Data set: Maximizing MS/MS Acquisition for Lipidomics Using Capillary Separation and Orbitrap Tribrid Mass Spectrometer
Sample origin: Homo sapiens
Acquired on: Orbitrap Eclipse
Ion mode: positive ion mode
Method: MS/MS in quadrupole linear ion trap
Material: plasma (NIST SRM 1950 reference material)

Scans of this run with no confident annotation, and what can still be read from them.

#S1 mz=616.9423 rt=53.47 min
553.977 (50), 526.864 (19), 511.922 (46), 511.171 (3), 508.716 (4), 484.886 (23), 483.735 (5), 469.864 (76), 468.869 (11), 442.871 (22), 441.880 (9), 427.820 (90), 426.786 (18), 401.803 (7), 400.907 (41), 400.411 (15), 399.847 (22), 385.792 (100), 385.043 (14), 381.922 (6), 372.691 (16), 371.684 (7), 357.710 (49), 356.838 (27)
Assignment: Reads as inorganic or metal-containing ion.

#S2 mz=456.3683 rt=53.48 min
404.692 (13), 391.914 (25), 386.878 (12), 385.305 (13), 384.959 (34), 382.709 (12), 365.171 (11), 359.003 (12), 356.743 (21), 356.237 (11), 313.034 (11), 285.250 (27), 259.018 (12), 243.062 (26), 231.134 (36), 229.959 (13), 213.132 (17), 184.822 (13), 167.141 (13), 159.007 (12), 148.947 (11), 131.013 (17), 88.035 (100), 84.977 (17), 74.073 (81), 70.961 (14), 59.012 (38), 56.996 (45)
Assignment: Not annotated.

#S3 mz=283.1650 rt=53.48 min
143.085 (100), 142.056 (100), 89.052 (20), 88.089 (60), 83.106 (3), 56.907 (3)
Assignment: Tentative composition C14H23N2O4+. A better scan would help confirm this.

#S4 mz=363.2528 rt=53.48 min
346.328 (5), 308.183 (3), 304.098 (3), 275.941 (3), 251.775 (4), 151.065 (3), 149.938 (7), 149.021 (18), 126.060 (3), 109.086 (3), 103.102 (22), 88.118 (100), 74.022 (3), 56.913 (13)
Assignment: Tentative composition C22H35O4+. A better scan would help confirm this. Much of the strong signal is not assigned to this ion.

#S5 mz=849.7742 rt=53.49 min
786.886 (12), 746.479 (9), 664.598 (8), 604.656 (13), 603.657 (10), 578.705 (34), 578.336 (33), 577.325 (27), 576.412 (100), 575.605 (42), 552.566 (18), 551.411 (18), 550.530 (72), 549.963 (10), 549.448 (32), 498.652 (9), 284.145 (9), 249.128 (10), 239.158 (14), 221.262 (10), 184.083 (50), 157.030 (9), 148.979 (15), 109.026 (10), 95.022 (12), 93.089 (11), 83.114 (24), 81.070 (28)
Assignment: Tentative composition C53H102NO6+. The selected precursor is its M+1 isotope peak.

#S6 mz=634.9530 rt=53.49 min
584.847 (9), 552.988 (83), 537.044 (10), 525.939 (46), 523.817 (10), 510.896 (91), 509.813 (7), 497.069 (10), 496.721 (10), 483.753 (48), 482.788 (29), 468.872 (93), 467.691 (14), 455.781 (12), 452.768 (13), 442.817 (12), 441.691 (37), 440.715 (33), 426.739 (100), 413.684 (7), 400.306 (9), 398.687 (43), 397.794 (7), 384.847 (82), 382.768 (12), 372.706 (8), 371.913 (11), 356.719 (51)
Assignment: Reads as inorganic or metal-containing ion.

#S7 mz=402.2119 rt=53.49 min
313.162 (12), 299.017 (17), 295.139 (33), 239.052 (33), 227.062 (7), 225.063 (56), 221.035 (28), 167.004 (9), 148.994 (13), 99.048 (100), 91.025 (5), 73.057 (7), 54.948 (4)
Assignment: Reads as siloxane background ion. A better scan would help confirm this.

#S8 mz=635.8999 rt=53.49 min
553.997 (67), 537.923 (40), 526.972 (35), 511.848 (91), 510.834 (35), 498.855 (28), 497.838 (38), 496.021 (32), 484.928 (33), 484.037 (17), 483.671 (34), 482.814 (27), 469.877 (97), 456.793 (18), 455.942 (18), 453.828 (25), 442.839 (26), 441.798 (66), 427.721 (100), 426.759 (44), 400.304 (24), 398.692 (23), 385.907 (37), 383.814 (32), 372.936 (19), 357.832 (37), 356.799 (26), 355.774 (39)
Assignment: Reads as inorganic or metal-containing ion.

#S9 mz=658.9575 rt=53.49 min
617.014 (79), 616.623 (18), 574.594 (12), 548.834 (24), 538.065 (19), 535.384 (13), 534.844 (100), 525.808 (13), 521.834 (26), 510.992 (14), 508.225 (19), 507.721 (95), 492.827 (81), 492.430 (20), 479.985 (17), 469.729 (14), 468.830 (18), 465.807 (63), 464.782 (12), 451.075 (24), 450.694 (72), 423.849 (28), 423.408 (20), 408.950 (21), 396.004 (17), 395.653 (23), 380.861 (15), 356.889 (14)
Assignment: Reads as inorganic or metal-containing ion.

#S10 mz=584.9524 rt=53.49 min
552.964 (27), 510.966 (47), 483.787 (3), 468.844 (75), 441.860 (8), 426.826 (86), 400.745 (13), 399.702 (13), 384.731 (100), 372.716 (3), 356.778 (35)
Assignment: Reads as inorganic or metal-containing ion.

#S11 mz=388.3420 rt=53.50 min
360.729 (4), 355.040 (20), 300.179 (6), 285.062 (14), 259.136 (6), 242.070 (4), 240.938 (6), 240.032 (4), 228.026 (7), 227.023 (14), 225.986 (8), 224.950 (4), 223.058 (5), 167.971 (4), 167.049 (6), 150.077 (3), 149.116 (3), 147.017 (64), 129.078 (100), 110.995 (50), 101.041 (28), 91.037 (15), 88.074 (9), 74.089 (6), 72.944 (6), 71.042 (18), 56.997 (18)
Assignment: Tentative composition C22H46NO4+.

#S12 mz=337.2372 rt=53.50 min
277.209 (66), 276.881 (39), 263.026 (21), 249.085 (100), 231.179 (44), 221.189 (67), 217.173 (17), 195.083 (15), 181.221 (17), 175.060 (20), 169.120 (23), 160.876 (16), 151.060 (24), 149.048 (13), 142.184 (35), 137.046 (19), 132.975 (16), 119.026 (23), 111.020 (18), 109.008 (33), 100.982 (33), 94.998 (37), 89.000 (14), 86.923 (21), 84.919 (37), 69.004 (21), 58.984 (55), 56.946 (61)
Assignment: Tentative composition C20H33O4+. Much of the strong signal is not assigned to this ion.

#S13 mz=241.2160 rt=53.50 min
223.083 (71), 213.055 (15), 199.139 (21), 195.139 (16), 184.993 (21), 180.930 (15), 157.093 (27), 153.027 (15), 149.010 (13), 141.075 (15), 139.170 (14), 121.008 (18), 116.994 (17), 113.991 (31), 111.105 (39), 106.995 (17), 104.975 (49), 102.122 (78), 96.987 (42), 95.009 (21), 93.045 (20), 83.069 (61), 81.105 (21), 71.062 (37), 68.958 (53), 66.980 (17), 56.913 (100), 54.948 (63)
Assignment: Unknown.

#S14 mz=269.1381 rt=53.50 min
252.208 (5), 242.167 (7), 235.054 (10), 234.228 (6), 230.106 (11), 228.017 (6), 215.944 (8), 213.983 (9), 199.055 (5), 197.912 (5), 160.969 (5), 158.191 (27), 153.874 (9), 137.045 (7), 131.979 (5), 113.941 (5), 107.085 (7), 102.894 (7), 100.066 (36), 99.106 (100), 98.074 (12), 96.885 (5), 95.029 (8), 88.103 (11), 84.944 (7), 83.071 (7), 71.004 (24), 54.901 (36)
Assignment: Not annotated.

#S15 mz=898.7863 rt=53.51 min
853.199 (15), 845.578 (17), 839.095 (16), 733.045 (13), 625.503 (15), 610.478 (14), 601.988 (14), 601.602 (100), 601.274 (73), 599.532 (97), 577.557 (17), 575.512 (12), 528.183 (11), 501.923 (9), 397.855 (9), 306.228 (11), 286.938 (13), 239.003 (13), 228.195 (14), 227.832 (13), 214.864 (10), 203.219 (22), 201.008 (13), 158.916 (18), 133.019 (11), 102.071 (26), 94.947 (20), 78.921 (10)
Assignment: Tentative composition C57H104NO6+. Much of the strong signal is not assigned to this ion.

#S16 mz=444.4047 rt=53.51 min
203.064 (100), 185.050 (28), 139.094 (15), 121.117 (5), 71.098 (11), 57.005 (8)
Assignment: Tentative composition C26H54NO4+. This ion alone may not settle the call. Much of the strong signal is not assigned to this ion.

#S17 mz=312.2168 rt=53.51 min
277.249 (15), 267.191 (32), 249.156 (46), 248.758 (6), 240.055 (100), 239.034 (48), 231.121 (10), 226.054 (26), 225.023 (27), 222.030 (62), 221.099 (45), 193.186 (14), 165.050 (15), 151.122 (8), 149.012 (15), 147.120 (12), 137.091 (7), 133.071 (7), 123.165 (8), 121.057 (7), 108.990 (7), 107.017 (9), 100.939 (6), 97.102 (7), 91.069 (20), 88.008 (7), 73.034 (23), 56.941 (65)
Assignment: Tentative composition C17H30NO4+. Much of the strong signal is not assigned to this ion.

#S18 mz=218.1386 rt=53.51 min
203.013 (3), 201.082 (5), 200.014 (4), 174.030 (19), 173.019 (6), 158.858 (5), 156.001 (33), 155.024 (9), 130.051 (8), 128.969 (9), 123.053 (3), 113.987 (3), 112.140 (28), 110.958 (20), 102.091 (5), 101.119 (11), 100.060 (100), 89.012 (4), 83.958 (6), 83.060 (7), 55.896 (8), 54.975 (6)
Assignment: Tentative composition C10H20NO4+.

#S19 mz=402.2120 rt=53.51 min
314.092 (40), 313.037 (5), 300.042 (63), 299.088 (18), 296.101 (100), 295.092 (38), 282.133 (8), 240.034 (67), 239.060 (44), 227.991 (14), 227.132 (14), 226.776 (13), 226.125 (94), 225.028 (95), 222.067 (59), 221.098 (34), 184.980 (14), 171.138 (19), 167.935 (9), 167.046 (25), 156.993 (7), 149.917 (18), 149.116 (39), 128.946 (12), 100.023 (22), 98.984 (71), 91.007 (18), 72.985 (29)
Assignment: Reads as siloxane background ion. A better scan would help confirm this.
